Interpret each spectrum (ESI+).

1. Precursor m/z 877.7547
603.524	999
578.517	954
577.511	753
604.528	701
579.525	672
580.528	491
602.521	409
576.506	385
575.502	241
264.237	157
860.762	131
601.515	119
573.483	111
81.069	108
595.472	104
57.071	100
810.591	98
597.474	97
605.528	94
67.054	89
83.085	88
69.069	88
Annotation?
Small ions: 83.085 C6H11+, 69.069 C5H9+, 67.054 C5H7+, 57.071 C4H9+. No confident formula. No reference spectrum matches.

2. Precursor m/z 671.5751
671.573	999	C45H76NaO2+ precursor
303.228	155	C18H32NaO2+
304.232	10
369.350	8
Identity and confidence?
A weak lead: CE 18:2, C45H76O2, [M+Na]+. Estimated probability 0.67.

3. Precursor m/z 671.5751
671.573	999	C45H76NaO2+ precursor
303.228	135	C18H32NaO2+
369.350	19
304.230	17
161.131	10	C12H17+
119.085	7	C9H11+
233.225	6
90.976	5
Which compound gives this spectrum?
A weak lead: CE 18:2, C45H76O2, [M+Na]+. Estimated probability 0.56.

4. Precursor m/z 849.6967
849.694	999	C53H94NaO6+ precursor
550.491	137
576.507	70
578.520	59
549.487	57
575.502	34
577.517	27
604.537	27
603.532	13
595.472	10
569.454	10
551.491	9
57.070	7	C4H9+
573.490	6	C37H65O4+
265.249	6	C16H34NaO+
81.070	6	C6H9+
What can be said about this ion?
Best ion formula, uncertain: C53H94NaO6+.

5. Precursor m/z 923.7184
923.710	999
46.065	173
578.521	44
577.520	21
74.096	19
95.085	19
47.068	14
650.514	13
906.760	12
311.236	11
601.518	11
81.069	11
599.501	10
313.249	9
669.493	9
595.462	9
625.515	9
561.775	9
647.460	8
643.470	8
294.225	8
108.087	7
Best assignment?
Small ions: 95.085 C7H11+, 74.096 C4H12N+, 46.065 C2H8N+. No confident formula. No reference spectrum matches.

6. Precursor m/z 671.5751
671.572	999	C45H76NaO2+ precursor
303.228	139	C18H32NaO2+
369.350	44
46.065	11
77.037	10
83.087	8	C6H11+
57.069	6	C4H9+
294.317	6
121.104	5
370.352	5
304.230	5
233.229	5
133.099	5
What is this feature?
A weak lead: CE 18:2, C45H76O2, [M+Na]+. Estimated probability 0.64.

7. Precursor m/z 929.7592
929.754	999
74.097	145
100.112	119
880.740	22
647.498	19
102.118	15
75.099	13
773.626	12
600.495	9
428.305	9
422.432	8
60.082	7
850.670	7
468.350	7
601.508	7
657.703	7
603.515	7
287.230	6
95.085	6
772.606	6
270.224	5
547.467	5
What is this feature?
Small ions: 100.112 C6H14N+, 74.097 C4H12N+, 60.082 C3H10N+. No confident formula. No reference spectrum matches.

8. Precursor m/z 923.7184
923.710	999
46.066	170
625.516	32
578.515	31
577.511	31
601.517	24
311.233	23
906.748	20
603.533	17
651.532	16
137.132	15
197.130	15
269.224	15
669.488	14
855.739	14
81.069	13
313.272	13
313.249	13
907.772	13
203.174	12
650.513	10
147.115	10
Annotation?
Small ions: 137.132 C10H17+, 46.066 C2H8N+. No confident formula. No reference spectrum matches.

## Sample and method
Source: Homo sapiens
Mass spectrometer: 6545 Q-TOF LC/MS
Study: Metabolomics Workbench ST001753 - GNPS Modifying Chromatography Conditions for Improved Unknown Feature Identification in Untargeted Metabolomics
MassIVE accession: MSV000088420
